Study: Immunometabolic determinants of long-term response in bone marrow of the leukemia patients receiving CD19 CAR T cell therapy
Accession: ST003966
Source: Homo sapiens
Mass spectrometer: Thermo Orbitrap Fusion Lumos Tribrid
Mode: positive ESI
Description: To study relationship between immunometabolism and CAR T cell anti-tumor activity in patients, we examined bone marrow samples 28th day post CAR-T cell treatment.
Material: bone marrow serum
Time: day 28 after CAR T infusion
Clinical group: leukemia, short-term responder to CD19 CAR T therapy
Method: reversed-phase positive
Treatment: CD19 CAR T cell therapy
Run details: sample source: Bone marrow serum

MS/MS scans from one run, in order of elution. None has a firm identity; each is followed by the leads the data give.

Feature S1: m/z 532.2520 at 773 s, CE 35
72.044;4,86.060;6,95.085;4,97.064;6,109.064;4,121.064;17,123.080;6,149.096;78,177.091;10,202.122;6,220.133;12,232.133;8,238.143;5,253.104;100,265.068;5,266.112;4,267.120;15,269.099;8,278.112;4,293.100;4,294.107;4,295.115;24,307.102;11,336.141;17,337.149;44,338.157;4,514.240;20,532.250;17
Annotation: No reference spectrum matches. Tentative formulas, best first: C26H39NNaO9+, score 0.78. The first would be C26H39NO9 as [M+Na]+. If C26H39NNaO9+: main product ions: 514.240 C26H37NNaO8+, 338.157 C15H25NNaO6+, 337.149 C14H25O9+, 336.141 C15H23NNaO6+, 307.102 C12H19O9+, 295.115 C13H20NaO6+, 293.100 C13H18NaO6+, 269.099 C11H18NaO6+, 267.120 C12H20NaO5+, 265.068 C11H14NaO6+, 253.104 C11H18NaO5+, 238.143 C13H20NO3+, 232.133 C14H18NO2+, 220.133 C13H18NO2+, 202.122 C13H16NO+, 177.091 C11H13O2+, 149.096 C10H13O+, 123.080 C8H11O+, 121.064 C8H9O+, 109.064 C7H9O+, 97.064 C6H9O+, 86.060 C4H8NO+. Losses from the precursor: H2O to 514.240.

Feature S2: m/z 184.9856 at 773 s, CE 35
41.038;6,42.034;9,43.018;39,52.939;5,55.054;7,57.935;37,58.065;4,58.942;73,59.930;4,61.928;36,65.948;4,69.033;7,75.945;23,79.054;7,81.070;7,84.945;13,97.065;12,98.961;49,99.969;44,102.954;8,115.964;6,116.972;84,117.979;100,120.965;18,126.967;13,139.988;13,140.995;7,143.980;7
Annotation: Likely inorganic or metal-containing ion.

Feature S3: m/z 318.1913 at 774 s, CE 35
55.054;10 <C4H7+>,59.049;16 <C3H7O+>,67.054;10 <C5H7+>,69.070;12 <C5H9+>,81.070;9 <C6H9+>,95.085;36 <C7H11+>,97.064;100 <C6H9O+>,99.044;83 <C5H7O2+>,101.059;45 <C5H9O2+>,107.085;9 <C8H11+>,109.064;27 <C7H9O+>,109.101;22 <C8H13+>,111.044;17 <C6H7O2+>,111.080;13 <C7H11O+>,113.059;24 <C6H9O2+>,115.075;48 <C6H11O2+>,121.088;7,121.101;12 <C9H13+>,123.080;39 <C8H11O+>,125.059;8 <C7H9O2+>,137.096;22 <C9H13O+>,141.091;11 <C8H13O2+>,155.106;11 <C9H15O2+>,157.086;12 <C8H13O3+>,164.106;12 <C10H14NO+>,165.091;10 <C10H13O2+>,169.086;17 <C9H13O3+>,179.106;7
Annotation: C15H28NO6+; most likely C15H24O6 as [M+NH4]+. No structure assigned.
Chance of each structure for C15H24O6 [M+NH4]+: 0.11 CC=COC1C(C2COC(C)(C)O2)OC2OC(C)(C)OC21 | 0.89 none of these

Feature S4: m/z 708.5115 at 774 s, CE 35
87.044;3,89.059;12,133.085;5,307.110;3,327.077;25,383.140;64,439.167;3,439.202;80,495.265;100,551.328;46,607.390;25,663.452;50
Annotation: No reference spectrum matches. Tentative formulas, best first: C44H71NO4P+, score 0.16. Losses from the precursor: C2H7N to 663.452.

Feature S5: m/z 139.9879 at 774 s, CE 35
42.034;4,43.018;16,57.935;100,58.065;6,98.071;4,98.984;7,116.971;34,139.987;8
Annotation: Likely inorganic or metal-containing ion.

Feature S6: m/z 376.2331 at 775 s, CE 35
55.018;22 <C3H3O+>,55.054;18 <C4H7+>,57.033;14 <C3H5O+>,69.070;19 <C5H9+>,93.070;13 <C7H9+>,95.085;31 <C7H11+>,97.064;100 <C6H9O+>,99.044;63 <C5H7O2+>,101.059;37 <C5H9O2+>,107.085;15 <C8H11+>,109.064;30 <C7H9O+>,109.101;27 <C8H13+>,111.044;17 <C6H7O2+>,111.080;41 <C7H11O+>,113.059;39 <C6H9O2+>,115.054;30 <C9H7+>,115.075;35 <C6H11O2+>,121.101;21 <C9H13+>,123.080;65 <C8H11O+>,133.064;26 <C9H9O+>,137.096;22 <C9H13O+>,157.085;20 <C8H13O3+>,157.101;26 <C12H13+>,164.107;20 <C10H14NO+>,169.085;25 <C9H13O3+>,193.101;33 <C15H13+>,203.062;14,257.072;62
Annotation: Best ion formula, uncertain: C18H34NO7+.

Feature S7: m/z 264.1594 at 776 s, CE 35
70.065;5 <C4H8N+>,88.075;59 <C4H10NO+>,89.079;23,109.065;9 <C7H9O+>,110.068;6,121.065;23 <C8H9O+>,122.068;18,128.107;20 <C7H14NO+>,129.110;17,149.096;57 <C10H13O+>,150.099;100,178.094;4
Annotation: C15H22NO3+; most likely C15H21NO3 as [M+H]+. No structure assigned.
Chance of each structure for C15H21NO3 [M+H]+: 0.27 1-(4-methoxyphenyl)-2-methyl-2-morpholin-4-ylpropan-1-one, COc1ccc(C(=O)C(C)(C)N2CCOCC2)cc1 | 0.05 1-(3-methoxyphenyl)-2-methyl-2-morpholin-4-ylpropan-1-one, COc1cccc(C(=O)C(C)(C)N2CCOCC2)c1 | 0.04 2-(4-methoxyphenyl)-2-methyl-1-morpholin-4-ylpropan-1-one, COc1ccc(C(C)(C)C(=O)N2CCOCC2)cc1 | 0.64 none of these

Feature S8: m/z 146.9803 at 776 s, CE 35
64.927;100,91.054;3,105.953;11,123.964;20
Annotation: Likely inorganic or metal-containing ion. This scan alone may not settle the call.

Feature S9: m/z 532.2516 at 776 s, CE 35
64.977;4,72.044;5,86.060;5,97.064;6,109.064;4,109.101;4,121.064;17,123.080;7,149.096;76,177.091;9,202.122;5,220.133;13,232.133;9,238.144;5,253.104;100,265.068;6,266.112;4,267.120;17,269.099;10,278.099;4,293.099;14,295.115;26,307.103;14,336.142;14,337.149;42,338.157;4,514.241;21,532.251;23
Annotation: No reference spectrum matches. Tentative formulas, best first: C26H39NNaO9+, score 0.78. The first would be C26H39NO9 as [M+Na]+. If C26H39NNaO9+: fragment formulas: 514.241 C26H37NNaO8+, 337.149 C14H25O9+, 336.142 C15H23NNaO6+, 295.115 C13H20NaO6+, 293.099 C13H18NaO6+, 278.099 C12H17NNaO5+, 269.099 C11H18NaO6+, 267.120 C12H20NaO5+, 265.068 C11H14NaO6+, 253.104 C11H18NaO5+, 238.144 C13H20NO3+, 232.133 C14H18NO2+, 220.133 C13H18NO2+, 202.122 C13H16NO+, 177.091 C11H13O2+, 149.096 C10H13O+, 123.080 C8H11O+, 121.064 C8H9O+, 97.064 C6H9O+, 86.060 C4H8NO+, 72.044 C3H6NO+.

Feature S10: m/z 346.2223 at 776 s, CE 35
64.977;24,67.054;20 <C5H7+>,69.070;18 <C5H9+>,81.070;18 <C6H9+>,93.070;14 <C7H9+>,95.085;45 <C7H11+>,97.064;100 <C6H9O+>,99.044;32 <C5H7O2+>,101.059;39 <C5H9O2+>,104.081;14,109.065;34 <C7H9O+>,109.101;39 <C8H13+>,111.044;39 <C6H7O2+>,111.080;49 <C7H11O+>,113.059;78 <C6H9O2+>,115.075;34 <C6H11O2+>,121.088;17,121.101;36 <C9H13+>,123.080;71 <C8H11O+>,125.060;24 <C7H9O2+>,137.096;26 <C9H13O+>,139.075;25 <C8H11O2+>,149.821;15,153.054;17 <C8H9O3+>,153.091;22 <C9H13O2+>,257.013;14,264.028;15,337.094;15
Annotation: C17H32NO6+; most likely C17H28O6 as [M+NH4]+. No structure assigned.

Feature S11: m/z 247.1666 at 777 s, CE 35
124.087;100 <C6H10N3+>,148.087;3
Annotation: Best ion formula, uncertain: C12H19N6+.

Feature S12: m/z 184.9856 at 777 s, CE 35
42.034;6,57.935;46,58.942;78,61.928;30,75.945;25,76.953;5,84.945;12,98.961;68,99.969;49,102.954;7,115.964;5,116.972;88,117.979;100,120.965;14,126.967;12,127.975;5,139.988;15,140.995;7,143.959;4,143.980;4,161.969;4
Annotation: Likely inorganic or metal-containing ion.

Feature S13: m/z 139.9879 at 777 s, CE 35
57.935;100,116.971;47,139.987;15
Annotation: Likely inorganic or metal-containing ion.

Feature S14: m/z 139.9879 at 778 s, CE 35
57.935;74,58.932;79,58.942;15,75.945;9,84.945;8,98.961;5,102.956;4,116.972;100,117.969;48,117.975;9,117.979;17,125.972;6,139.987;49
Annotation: Likely inorganic or metal-containing ion.

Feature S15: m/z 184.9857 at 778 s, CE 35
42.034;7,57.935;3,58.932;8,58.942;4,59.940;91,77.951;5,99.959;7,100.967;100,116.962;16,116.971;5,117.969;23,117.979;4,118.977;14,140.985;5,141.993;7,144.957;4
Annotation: Likely inorganic or metal-containing ion.

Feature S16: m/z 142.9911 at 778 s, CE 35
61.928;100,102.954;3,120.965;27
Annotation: Likely inorganic or metal-containing ion.

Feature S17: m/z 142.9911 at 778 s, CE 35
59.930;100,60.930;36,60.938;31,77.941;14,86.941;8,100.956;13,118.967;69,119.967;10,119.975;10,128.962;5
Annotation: Likely inorganic or metal-containing ion.

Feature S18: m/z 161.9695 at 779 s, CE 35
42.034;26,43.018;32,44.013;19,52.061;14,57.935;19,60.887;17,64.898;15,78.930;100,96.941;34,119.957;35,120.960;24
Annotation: Likely inorganic or metal-containing ion.

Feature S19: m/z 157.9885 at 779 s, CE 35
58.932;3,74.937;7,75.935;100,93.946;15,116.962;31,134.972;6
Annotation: Likely inorganic or metal-containing ion.
